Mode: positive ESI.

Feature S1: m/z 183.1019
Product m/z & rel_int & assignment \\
113.964 & 10000 &  \\
99.044 & 7803 & C5H7O2+ loss of C5H8O \\
165.091 & 6479 & C10H13O2+ loss of H2O \\
125.060 & 5947 & C7H9O2+ loss of C3H6O \\
123.081 & 4788 & C8H11O+ loss of C2H4O2 \\
183.101 & 4500 & C10H15O3+ precursor \\
137.096 & 4407 & C9H13O+ loss of CH2O2 \\
131.974 & 3840 &  \\
124.076 & 3687 &  \\
159.969 & 3518 &  \\
Assignment: Ion C10H15O3+, likely [M+H]+ of C10H14O3; structure open. Observed at 3.1 min.

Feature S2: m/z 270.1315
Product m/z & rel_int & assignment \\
238.105 & 10000 & C10H17NNaO4+ loss of CH4O \\
270.131 & 4990 & C11H21NNaO5+ precursor \\
206.079 & 3125 &  \\
229.105 & 1357 & C9H18NaO5+ loss of C2H3N \\
129.055 & 422 & C6H9O3+ \\
87.044 & 379 &  \\
157.050 & 366 &  \\
189.075 & 279 &  \\
99.044 & 236 &  \\
139.040 & 224 &  \\
Assignment: Best ion formula, uncertain: C11H21NNaO5+. Observed at 2.6 min.

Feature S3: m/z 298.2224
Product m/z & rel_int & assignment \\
253.165 & 10000 & C11H25O6+ loss of C2H7N \\
103.075 & 4675 & C5H11O2+ \\
89.060 & 3167 & C4H9O2+ \\
133.086 & 2949 & C6H13O3+ \\
147.102 & 1891 & C7H15O3+ \\
280.119 & 963 &  \\
177.113 & 829 &  \\
266.103 & 792 &  \\
298.226 & 615 & C13H32NO6+ precursor \\
195.123 & 422 & C8H19O5+ \\
Assignment: Best ion formula, uncertain: C13H32NO6+. Observed at 3.3 min.

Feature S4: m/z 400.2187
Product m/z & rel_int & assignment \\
155.034 & 10000 & C7H7O4+ \\
127.039 & 9854 & C6H7O3+ \\
101.060 & 5098 & C5H9O2+ \\
99.044 & 4827 & C5H7O2+ \\
87.044 & 4238 & C4H7O2+ \\
97.028 & 3774 & C5H5O2+ \\
187.060 & 3501 & C8H11O5+ \\
323.135 & 3479 & C13H23O9+ loss of C3H11NO \\
111.044 & 3335 & C6H7O2+ \\
85.029 & 3074 & C4H5O2+ \\
Assignment: Best ion formula, uncertain: C16H34NO10+. Observed at 2.8 min.

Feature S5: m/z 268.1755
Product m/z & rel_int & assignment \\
227.176 & 10000 &  \\
100.112 & 7329 &  \\
117.055 & 5308 & C5H9O3+ \\
223.118 & 4558 & C9H19O6+ loss of C2H7N \\
209.165 & 2979 &  \\
127.039 & 1327 & C6H7O3+ \\
163.097 & 749 & C7H15O4+ \\
111.044 & 263 &  \\
85.028 & 249 &  \\
87.044 & 217 &  \\
Assignment: Best ion formula, uncertain: C11H26NO6+. A better scan would help confirm this. Observed at 2.9 min.

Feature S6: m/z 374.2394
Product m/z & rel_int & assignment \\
89.060 & 10000 & C4H9O2+ \\
133.086 & 6177 & C6H13O3+ \\
357.212 & 4153 & C15H33O9+ loss of NH3 \\
101.060 & 3423 & C5H9O2+ \\
145.086 & 3147 & C7H13O3+ \\
177.113 & 822 & C8H17O4+ \\
207.123 & 757 &  \\
151.097 & 677 & C6H15O4+ \\
87.044 & 605 & C4H7O2+ \\
269.159 & 573 &  \\
Assignment: [M+NH4]+ of C15H32O9; a weak lead is 1,3-bis[2-[2-(2-hydroxyethoxy)ethoxy]ethoxy]propan-2-ol, OCCOCCOCCOCC(O)COCCOCCOCCO or something close to it. Likely class: Glycerolipids. Observed at 3.0 min.
Chance of each structure for C15H32O9 [M+NH4]+: 1,3-bis[2-[2-(2-hydroxyethoxy)ethoxy]ethoxy]propan-2-ol, OCCOCCOCCOCC(O)COCCOCCOCCO: 32% | OCCOCCOCC(COCCOCCO)OCCOCCO: 7% | OCCOCCOCCOCCOCCOCCOCC(O)CO: 4% | something else: 57%

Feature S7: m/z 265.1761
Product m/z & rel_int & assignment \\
188.092 & 10000 & C8H14NO4+ loss of C3H11NO \\
156.066 & 5981 &  \\
146.081 & 5669 & C6H12NO3+ \\
128.071 & 3899 & C6H10NO2+ \\
114.055 & 1043 & C5H8NO2+ \\
96.045 & 677 & C5H6NO+ \\
247.109 & 373 &  \\
86.060 & 351 &  \\
229.099 & 269 &  \\
221.129 & 201 &  \\
Assignment: Best ion formula, uncertain: C11H25N2O5+. Another ion of the same compound would help confirm this. Observed at 2.8 min.

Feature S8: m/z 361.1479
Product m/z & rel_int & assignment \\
361.148 & 10000 & C14H26NaO9+ precursor \\
129.018 & 2522 & C5H5O4+ \\
185.081 & 1348 & C9H13O4+ \\
201.073 & 258 & C7H14NaO5+ \\
139.003 & 254 &  \\
157.014 & 238 & C6H5O5+ \\
111.044 & 220 & C6H7O2+ \\
329.120 & 218 &  \\
83.049 & 124 & C5H7O+ \\
329.085 & 109 &  \\
Assignment: Ion C14H26NaO9+, likely [M+Na]+ of C14H26O9; structure open. Another ion of the same compound would help confirm this. Observed at 3.1 min.

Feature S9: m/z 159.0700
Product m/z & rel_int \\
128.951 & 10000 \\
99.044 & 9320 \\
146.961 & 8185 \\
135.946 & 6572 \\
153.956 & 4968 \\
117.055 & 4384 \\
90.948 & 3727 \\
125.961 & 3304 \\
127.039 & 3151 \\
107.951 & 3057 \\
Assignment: Likely inorganic or metal-containing ion. A better scan would help confirm this. Observed at 2.9 min.

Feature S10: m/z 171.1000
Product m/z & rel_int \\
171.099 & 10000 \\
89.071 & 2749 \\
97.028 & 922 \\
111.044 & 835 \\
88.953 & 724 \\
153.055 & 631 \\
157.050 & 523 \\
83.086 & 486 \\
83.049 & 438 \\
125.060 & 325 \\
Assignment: Small ions: 125.060 C7H9O2+, 111.044 C6H7O2+, 97.028 C5H5O2+, 83.086 C6H11+, 83.049 C5H7O+. Observed at 3.2 min.

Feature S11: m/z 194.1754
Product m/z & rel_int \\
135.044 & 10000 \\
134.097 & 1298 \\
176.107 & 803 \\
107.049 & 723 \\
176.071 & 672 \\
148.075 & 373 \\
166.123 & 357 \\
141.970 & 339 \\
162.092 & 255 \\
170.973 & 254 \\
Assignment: Not annotated. Observed at 3.1 min.

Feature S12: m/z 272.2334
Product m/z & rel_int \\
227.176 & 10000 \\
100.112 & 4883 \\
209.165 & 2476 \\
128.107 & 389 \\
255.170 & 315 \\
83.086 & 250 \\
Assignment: Ranked ion formulas (unconfirmed): C14H30N3O2+, score 0.84. The first would be C14H29N3O2 as [M+H]+. Under C14H30N3O2+: peaks explained: 227.176 C12H23N2O2+, 209.165 C12H21N2O+, 100.112 C6H14N+. Precursor loses C2H7N to 227.176. Observed at 3.0 min.

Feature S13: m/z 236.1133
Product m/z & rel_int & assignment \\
159.065 & 10000 & C7H11O4+ loss of C2H7NO2 \\
218.118 & 604 &  \\
176.091 & 389 &  \\
117.055 & 352 &  \\
169.050 & 248 &  \\
146.060 & 201 &  \\
Assignment: [M+NH4]+ of C9H14O6, probably triacetin, CC(=O)OCC(COC(C)=O)OC(C)=O. Observed at 3.0 min.
Chance of each structure for C9H14O6 [M+NH4]+: triacetin, CC(=O)OCC(COC(C)=O)OC(C)=O: 81% | 1,1-diacetyloxypropan-2-yl acetate, CC(=O)OC(C)C(OC(C)=O)OC(C)=O: 4% | something else: 15%

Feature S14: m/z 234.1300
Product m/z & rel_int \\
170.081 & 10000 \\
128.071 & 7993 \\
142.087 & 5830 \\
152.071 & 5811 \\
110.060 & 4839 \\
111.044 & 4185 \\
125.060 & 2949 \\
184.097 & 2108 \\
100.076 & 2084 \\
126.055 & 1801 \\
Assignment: Not annotated. Observed at 3.0 min.

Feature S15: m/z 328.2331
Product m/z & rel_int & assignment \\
283.175 & 10000 & C12H27O7+ loss of C2H7N \\
89.060 & 8447 & C4H9O2+ \\
133.086 & 6084 & C6H13O3+ \\
177.113 & 2454 & C8H17O4+ \\
239.150 & 580 & C10H23O6+ loss of C4H11NO \\
195.124 & 349 &  \\
293.103 & 256 &  \\
310.165 & 215 &  \\
Assignment: Tentatively CCOCCOCCOCCOCCOCCOCCO (C14H30O7, [M+NH4]+). Likely class: Organooxygen compounds. Observed at 2.9 min.
Chance of each structure for C14H30O7 [M+NH4]+: CCOCCOCCOCCOCCOCCOCCO: 63% | something else: 37%

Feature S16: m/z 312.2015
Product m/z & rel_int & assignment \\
117.055 & 10000 & C5H9O3+ \\
267.144 & 6133 & C11H23O7+ loss of C2H7N \\
133.086 & 3164 & C6H13O3+ \\
89.060 & 2585 & C4H9O2+ \\
101.060 & 2335 & C5H9O2+ \\
127.039 & 1951 & C6H7O3+ \\
231.050 & 1231 &  \\
294.207 & 1085 &  \\
295.175 & 1041 & C13H27O7+ loss of NH3 \\
161.081 & 1010 & C7H13O4+ \\
Assignment: Ion C13H30NO7+, likely [M+NH4]+ of C13H26O7; structure open. Observed at 3.3 min.

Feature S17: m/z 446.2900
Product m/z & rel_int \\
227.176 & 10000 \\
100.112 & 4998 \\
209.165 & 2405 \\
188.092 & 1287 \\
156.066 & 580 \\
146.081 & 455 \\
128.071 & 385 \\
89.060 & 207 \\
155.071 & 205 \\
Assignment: Small ions: 156.066 C7H10NO3+, 100.112 C6H14N+. Observed at 2.9 min.

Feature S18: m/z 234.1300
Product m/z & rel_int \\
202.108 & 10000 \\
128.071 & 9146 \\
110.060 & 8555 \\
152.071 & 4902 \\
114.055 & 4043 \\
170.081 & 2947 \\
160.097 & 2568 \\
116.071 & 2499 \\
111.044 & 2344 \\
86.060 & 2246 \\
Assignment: Unknown. Observed at 2.7 min.

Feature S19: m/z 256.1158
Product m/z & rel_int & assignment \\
256.115 & 10000 & C10H19NNaO5+ precursor \\
124.040 & 1355 & C6H6NO2+ \\
138.055 & 1050 & C7H8NO2+ \\
232.928 & 750 &  \\
96.044 & 647 & C5H6NO+ \\
156.065 & 479 & C7H10NO3+ \\
84.960 & 450 &  \\
176.938 & 230 &  \\
110.060 & 225 & C6H8NO+ \\
158.927 & 212 &  \\
Assignment: Tentatively Methyl pantothenate, COC(=O)CCNC(=O)C(O)C(C)(C)CO (C10H19NO5, [M+Na]+). Another ion of the same compound would help confirm this. Observed at 3.0 min.

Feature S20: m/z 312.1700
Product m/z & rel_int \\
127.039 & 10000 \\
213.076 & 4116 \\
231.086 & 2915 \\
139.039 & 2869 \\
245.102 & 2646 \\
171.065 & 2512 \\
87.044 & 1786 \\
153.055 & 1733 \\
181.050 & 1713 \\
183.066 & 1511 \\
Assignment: Small ions: 87.044 C4H7O2+. Observed at 3.1 min.

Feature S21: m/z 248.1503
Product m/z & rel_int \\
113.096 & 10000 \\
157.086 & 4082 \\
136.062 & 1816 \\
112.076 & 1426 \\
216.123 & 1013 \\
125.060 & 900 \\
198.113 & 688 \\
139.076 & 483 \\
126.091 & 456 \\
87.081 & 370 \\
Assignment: Ranked ion formulas (unconfirmed): C11H22NO5+, score 0.34. Precursor loses CH4O to 216.123, C3H9NO2 to 157.086. Small ions: 157.086 C8H13O3+, 136.062 C5H6N5+, 113.096 C7H13O+, 112.076 C6H10NO+. Observed at 2.6 min.

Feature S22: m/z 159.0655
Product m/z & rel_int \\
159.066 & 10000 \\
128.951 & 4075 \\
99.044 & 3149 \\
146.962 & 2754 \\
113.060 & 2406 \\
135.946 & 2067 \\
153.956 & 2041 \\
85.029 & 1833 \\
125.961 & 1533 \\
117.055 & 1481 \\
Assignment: Ion C7H11O4+, likely [M+H]+ of C7H10O4; structure open. Observed at 2.6 min.

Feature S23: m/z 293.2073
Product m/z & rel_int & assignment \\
157.086 & 10000 & C8H13O3+ \\
216.124 & 4165 & C10H18NO4+ loss of C3H11NO \\
125.060 & 1635 & C7H9O2+ \\
139.076 & 628 & C8H11O2+ \\
87.081 & 425 & C5H11O+ \\
184.097 & 397 &  \\
142.087 & 349 &  \\
97.065 & 285 &  \\
111.081 & 263 &  \\
85.029 & 205 &  \\
Assignment: Best ion formula, uncertain: C13H29N2O5+. Another ion of the same compound would help confirm this. Observed at 2.7 min.

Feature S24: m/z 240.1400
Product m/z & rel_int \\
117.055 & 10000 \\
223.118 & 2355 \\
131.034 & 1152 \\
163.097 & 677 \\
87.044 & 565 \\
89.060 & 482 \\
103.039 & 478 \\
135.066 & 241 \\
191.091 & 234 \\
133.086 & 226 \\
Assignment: No annotation. Observed at 2.9 min.

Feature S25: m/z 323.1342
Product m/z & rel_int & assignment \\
101.060 & 10000 & C5H9O2+ \\
127.039 & 9868 & C6H7O3+ \\
87.044 & 7734 & C4H7O2+ \\
111.044 & 6572 & C6H7O2+ \\
155.034 & 6387 & C7H7O4+ \\
99.044 & 4849 & C5H7O2+ \\
214.071 & 3474 &  \\
139.039 & 3457 & C7H7O3+ \\
163.039 & 3330 & C9H7O3+ \\
121.029 & 3301 & C7H5O2+ \\
Assignment: Best ion formula, uncertain: C13H23O9+. Observed at 2.8 min.

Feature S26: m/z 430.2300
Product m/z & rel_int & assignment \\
97.029 & 10000 & C5H5O2+ \\
159.065 & 8896 & C7H11O4+ \\
127.039 & 6543 & C6H7O3+ \\
85.029 & 3694 & C4H5O2+ \\
111.044 & 3545 & C6H7O2+ \\
191.092 & 2172 & C8H15O5+ \\
113.060 & 1759 & C6H9O2+ \\
173.081 & 1487 & C8H13O4+ \\
430.233 & 1396 & C17H36NO11+ precursor \\
141.055 & 1387 & C7H9O3+ \\
Assignment: Best ion formula, uncertain: C17H36NO11+. Observed at 3.3 min.

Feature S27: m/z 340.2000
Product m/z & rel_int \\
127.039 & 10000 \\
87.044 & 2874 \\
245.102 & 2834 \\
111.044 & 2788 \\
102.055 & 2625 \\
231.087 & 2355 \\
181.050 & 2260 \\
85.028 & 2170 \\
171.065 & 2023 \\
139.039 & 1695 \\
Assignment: Small ions: 127.039 C6H7O3+, 111.044 C6H7O2+, 102.055 C4H8NO2+, 87.044 C4H7O2+, 85.028 C4H5O2+. Observed at 3.1 min.

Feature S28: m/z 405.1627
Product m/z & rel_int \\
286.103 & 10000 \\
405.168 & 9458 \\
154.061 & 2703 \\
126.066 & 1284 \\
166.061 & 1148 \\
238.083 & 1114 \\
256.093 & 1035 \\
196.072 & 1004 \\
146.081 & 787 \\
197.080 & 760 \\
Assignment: Small ions: 154.061 C6H8N3O2+, 146.081 C6H12NO3+, 126.066 C5H8N3O+. Observed at 3.0 min.

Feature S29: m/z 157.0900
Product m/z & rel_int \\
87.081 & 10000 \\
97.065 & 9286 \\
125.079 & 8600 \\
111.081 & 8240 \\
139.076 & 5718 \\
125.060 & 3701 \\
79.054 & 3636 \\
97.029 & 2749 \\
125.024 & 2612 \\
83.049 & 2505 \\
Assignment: Not annotated. Observed at 2.7 min.

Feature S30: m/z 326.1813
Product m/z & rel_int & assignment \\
127.039 & 10000 & C6H7O3+ \\
259.082 & 5845 &  \\
139.039 & 5430 & C7H7O3+ \\
181.050 & 5127 &  \\
199.060 & 5029 &  \\
75.044 & 4788 & C3H7O2+ \\
85.029 & 3997 & C4H5O2+ \\
115.039 & 3074 & C5H7O3+ \\
227.055 & 2888 &  \\
129.055 & 2852 & C6H9O3+ \\
Assignment: Ion C13H28NO8+, likely [M+NH4]+ of C13H24O8; structure open. A better scan would help confirm this. Observed at 3.1 min.

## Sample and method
Source given for the study: environmental samples
MS platform: Q Exactive
Preparation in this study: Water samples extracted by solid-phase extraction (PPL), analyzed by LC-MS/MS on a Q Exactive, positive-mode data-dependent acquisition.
Extract: solid-phase extraction (PPL)
Material: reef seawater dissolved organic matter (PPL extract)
Setting: coral reef, Moorea
Study: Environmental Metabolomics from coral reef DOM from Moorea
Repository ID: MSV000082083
